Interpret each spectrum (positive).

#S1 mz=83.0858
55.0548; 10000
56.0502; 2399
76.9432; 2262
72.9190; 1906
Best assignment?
Ion C6H11+, likely [M+H-H2O]+ of C6H12O; structure open. A better scan would help confirm this. RT 8.6 min.
Structure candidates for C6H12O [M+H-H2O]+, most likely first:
- 2-HEXEN-1-OL, CCCC=CCO 19%
- Cyclohexanol, OC1CCCCC1 6%
- 1-hexen-3-ol, C=CC(O)CCC 5%
- something else 70%
Peak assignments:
- m/z 55.0548 C4H7+ (C2H4 lost)

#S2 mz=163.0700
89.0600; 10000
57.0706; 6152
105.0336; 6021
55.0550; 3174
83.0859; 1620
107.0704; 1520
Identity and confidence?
Fragments with one fitting formula: 107.0704 C4H11O3+, 89.0600 C4H9O2+. RT 8.6 min.

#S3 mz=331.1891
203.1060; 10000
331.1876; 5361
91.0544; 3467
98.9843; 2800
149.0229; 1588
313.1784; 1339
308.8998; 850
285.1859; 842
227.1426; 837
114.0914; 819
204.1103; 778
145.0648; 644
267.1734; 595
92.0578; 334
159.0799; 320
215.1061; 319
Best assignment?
Likely 15-Hydroxy-7-oxodehydroabietic acid, CC(C)(O)c1ccc2c(c1)C(=O)CC1C(C)(C(=O)O)CCCC21C (C20H26O4, [M+H]+). RT 8.6 min.
Structure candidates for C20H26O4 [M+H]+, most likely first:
- 15-Hydroxy-7-oxodehydroabietic acid, CC(C)(O)c1ccc2c(c1)C(=O)CC1C(C)(C(=O)O)CCCC21C 71%
- something else 29%
Peak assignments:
- m/z 91.0544 C7H7+
- m/z 145.0648 C10H9O+ (C10H18O3 lost)
- m/z 149.0229 C8H5O3+ (C12H22O lost)
- m/z 203.1060 C13H15O2+ (C7H12O2 lost)
- m/z 227.1426 C16H19O+ (C4H8O3 lost)
- m/z 267.1734 C19H23O+ (CH2O2 + H2O lost)
- m/z 285.1859 C19H25O2+ (CH2O2 lost)
- m/z 313.1784 C20H25O3+ (H2O lost)
- m/z 331.1876 precursor

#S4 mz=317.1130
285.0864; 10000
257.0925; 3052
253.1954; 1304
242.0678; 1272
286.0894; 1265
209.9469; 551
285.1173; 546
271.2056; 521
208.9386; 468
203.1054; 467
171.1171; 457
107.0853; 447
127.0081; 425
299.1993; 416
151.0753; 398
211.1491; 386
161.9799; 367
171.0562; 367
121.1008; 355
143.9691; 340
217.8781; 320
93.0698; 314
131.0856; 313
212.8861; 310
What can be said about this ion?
Ion formula probably C16H17N2O5+. RT 8.6 min.
Peak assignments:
- m/z 107.0853 C8H11+
- m/z 171.1171 C13H15+ (C3H2N2O5 lost)
- m/z 203.1054 C13H15O2+ (C3H2N2O3 lost)
- m/z 242.0678 C13H10N2O3+•
- m/z 257.0925 C14H13N2O3+ (C2H4O2 lost)
- m/z 285.0864 C15H13N2O4+ (CH4O lost)

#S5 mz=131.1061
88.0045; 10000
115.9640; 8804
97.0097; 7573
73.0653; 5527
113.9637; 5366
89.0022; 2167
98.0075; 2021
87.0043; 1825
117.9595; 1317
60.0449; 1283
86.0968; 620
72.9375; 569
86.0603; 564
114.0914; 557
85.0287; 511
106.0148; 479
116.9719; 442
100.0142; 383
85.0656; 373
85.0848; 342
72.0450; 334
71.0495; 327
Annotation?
Ion C7H15O2+, likely [M+H]+ of C7H14O2; structure open. Some main peaks are unassigned, so the spectrum may be mixed. RT 8.6 min.

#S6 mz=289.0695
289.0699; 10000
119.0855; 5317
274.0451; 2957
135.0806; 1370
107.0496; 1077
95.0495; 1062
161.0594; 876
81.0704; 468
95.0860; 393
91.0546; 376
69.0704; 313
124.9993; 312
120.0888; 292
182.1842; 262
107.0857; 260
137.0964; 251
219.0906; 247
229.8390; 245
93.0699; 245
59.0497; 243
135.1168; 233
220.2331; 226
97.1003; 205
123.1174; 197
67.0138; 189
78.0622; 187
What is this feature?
Ion C15H13O6+, likely [M+H]+ of C15H12O6; structure open. RT 8.6 min.

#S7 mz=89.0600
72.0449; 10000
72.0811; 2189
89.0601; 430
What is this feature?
Composition C4H9O2+; not identified further. A better scan would help confirm this. Some main peaks are unassigned, so the spectrum may be mixed. RT 8.6 min.

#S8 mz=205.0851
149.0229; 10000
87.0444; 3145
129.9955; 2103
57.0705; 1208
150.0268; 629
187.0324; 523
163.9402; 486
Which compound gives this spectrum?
[M+H-H2O]+ of C12H14O4; best candidate, uncertain: Monobutyl phthalate, CCCCOC(=O)c1ccccc1C(=O)O. RT 8.6 min.
Structure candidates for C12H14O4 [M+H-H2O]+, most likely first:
- Monobutyl phthalate, CCCCOC(=O)c1ccccc1C(=O)O 65%
- something else 35%
Peak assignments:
- m/z 57.0705 C4H9+ (C8H4O3 lost)
- m/z 87.0444 C4H7O2+ (C8H6O lost)
- m/z 149.0229 C8H5O3+ (C4H8 lost)

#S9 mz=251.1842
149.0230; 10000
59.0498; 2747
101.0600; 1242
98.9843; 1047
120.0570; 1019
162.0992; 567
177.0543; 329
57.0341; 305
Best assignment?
Ion formula probably C12H27O5+. The call may need more than this one scan. Some main peaks are unassigned, so the spectrum may be mixed. RT 8.6 min.

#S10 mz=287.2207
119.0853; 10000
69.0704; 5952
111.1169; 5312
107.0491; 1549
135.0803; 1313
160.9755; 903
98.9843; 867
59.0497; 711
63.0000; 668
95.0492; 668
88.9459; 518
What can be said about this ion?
Likely 2,2,4-Trimethyl-1,3-pentadienol diisobutyrate, CC(C)C(=O)OCC(C)(C)C(OC(=O)C(C)C)C(C)C (C16H30O4, [M+H]+). RT 8.6 min.
Structure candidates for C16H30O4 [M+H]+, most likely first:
- 2,2,4-Trimethyl-1,3-pentadienol diisobutyrate, CC(C)C(=O)OCC(C)(C)C(OC(=O)C(C)C)C(C)C 80%
- something else 20%
Peak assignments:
- m/z 59.0497 C3H7O+
- m/z 69.0704 C5H9+
- m/z 95.0492 C6H7O+ (C10H24O3 lost)
- m/z 107.0491 C7H7O+ (C9H24O3 lost)
- m/z 111.1169 C8H15+ (C8H16O4 lost)
- m/z 119.0853 C9H11+ (C7H20O4 lost)
- m/z 135.0803 C9H11O+ (C7H20O3 lost)

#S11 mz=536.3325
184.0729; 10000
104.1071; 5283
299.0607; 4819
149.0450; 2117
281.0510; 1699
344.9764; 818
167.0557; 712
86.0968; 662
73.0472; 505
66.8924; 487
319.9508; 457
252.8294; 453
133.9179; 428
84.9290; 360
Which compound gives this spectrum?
Fragments with one fitting formula: 104.1071 C5H14NO+, 86.0968 C5H12N+. RT 8.7 min.

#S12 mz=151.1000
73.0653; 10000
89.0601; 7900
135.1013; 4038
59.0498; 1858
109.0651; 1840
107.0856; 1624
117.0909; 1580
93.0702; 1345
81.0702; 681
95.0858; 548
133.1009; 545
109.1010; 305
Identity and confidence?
Fragments with one fitting formula: 109.0651 C7H9O+, 107.0856 C8H11+, 95.0858 C7H11+, 93.0702 C7H9+, 81.0702 C6H9+. RT 8.7 min.

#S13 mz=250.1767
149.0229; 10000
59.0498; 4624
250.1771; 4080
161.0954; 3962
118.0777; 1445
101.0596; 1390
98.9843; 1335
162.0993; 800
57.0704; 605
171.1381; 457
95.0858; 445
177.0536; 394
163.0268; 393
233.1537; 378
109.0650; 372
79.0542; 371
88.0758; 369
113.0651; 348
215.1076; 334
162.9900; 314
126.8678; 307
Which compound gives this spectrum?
Composition C13H25NNaO2+; not identified further. This ion alone may not settle the call. Some main peaks are unassigned, so the spectrum may be mixed. RT 8.7 min.

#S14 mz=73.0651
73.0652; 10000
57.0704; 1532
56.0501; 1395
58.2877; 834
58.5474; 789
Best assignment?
Composition C4H9O+; not identified further. A better scan would help confirm this. RT 8.7 min.

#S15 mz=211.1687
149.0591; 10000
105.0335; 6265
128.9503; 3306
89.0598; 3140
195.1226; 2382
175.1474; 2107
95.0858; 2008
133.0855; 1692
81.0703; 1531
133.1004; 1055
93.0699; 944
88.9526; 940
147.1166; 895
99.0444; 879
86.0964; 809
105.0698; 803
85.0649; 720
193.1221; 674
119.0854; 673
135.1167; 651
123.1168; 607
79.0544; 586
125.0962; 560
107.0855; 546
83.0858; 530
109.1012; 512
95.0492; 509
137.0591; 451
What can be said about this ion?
Ion C13H23O2+, likely [M+H]+ of C13H22O2; structure open. Some main peaks are unassigned, so the spectrum may be mixed. RT 8.7 min.

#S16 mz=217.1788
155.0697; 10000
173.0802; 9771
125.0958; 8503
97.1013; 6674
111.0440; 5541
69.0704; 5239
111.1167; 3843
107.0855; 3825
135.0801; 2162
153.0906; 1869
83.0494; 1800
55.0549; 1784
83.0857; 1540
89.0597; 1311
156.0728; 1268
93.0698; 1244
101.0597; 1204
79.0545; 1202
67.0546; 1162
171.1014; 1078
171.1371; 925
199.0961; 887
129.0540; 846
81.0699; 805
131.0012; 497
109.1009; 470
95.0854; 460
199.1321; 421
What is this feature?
Ion C12H25O3+, likely [M+H]+ of C12H24O3; structure open. RT 8.7 min.

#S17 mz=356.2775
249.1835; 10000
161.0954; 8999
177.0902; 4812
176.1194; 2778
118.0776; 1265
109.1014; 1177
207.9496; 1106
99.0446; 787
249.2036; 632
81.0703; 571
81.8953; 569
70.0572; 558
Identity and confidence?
Ion formula probably C20H38NO4+. RT 8.7 min.
Peak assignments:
- m/z 81.0703 C6H9+
- m/z 99.0446 C5H7O2+
- m/z 109.1014 C8H13+
- m/z 118.0776 C9H10+•
- m/z 161.0954 C11H13O+ (C9H25NO3 lost)
- m/z 176.1194 C12H16O+•
- m/z 177.0902 C11H13O2+ (C9H25NO2 lost)

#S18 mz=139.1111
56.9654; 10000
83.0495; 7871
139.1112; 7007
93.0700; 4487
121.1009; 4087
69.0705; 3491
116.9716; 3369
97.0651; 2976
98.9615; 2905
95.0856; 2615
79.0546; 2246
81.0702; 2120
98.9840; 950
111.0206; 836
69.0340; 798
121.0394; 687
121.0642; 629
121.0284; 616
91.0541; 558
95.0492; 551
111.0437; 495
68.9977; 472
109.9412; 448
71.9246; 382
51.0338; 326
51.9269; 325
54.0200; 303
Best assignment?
Composition C9H15O+; not identified further. RT 8.8 min.
Peak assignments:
- m/z 69.0340 C4H5O+ (C5H10 lost)
- m/z 69.0705 C5H9+ (C4H6O lost)
- m/z 79.0546 C6H7+ (C3H8O lost)
- m/z 81.0702 C6H9+ (C3H6O lost)
- m/z 83.0495 C5H7O+ (C4H8 lost)
- m/z 91.0541 C7H7+ (C2H8O lost)
- m/z 93.0700 C7H9+ (C2H6O lost)
- m/z 95.0492 C6H7O+ (C3H8 lost)
- m/z 95.0856 C7H11+ (C2H4O lost)
- m/z 97.0651 C6H9O+ (C3H6 lost)
- m/z 121.1009 C9H13+ (H2O lost)
- m/z 139.1112 precursor

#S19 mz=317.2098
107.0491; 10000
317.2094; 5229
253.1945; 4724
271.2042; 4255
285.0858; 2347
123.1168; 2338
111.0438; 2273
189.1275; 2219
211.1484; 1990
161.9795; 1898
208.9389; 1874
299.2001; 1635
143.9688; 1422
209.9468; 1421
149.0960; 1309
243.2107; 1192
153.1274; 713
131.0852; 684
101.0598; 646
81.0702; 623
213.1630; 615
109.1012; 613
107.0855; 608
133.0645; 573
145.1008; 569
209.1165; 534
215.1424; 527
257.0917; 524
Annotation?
Ion C20H29O3+, likely [M+H]+ of C20H28O3; structure open. RT 8.8 min.
Structure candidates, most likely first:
- CC(C)(O)c1ccc2c(c1)CCC1C(C)(C(=O)O)CCCC21C as [M+H]+ 12%
- CC(C)c1ccc2c(c1)C(O)CC1C(C)(C(=O)O)CCCC21C as [M+H]+ 9%
- 12-Hydroxydehydroabietic Acid, CC(C)c1cc2c(cc1O)C1(C)CCCC(C)(C(=O)O)C1CC2 as [M+H]+ 5%
- CC(C)C1(O)C=C2C(=O)CC3C(C)(C(=O)O)CCCC3(C)C2CC1 as [M+H-H2O]+ 5%
- CC(C)C1=CCC2C(=CCC3C(C)(C(=O)O)CCCC23C)C1=O as [M+H]+ 5%
- something else 64%
Peak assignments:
- m/z 81.0702 C6H9+
- m/z 101.0598 C5H9O2+
- m/z 107.0491 C7H7O+
- m/z 107.0855 C8H11+
- m/z 109.1012 C8H13+
- m/z 111.0438 C6H7O2+
- m/z 123.1168 C9H15+ (C11H14O3 lost)
- m/z 131.0852 C10H11+ (C10H18O3 lost)
- m/z 133.0645 C9H9O+ (C11H20O2 lost)
- m/z 145.1008 C11H13+ (C9H16O3 lost)
- m/z 149.0960 C10H13O+ (C10H16O2 lost)
- m/z 153.1274 C10H17O+ (C10H12O2 lost)
- m/z 189.1275 C13H17O+ (C7H12O2 lost)
- m/z 209.1165 C12H17O3+ (C8H12 lost)
- m/z 211.1484 C16H19+ (C4H10O3 lost)
- m/z 213.1630 C16H21+ (C4H8O3 lost)
- m/z 215.1424 C15H19O+ (C5H10O2 lost)
- m/z 243.2107 C18H27+ (C2H2O3 lost)
- m/z 253.1945 C19H25+ (CH2O2 + H2O lost)
- m/z 271.2042 C19H27O+ (CH2O2 lost)
- m/z 299.2001 C20H27O2+ (H2O lost)
- m/z 317.2094 precursor

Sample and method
Listed for the study as a whole: Bacteria, Fungi
Instrument: Q Exactive Plus
Sample: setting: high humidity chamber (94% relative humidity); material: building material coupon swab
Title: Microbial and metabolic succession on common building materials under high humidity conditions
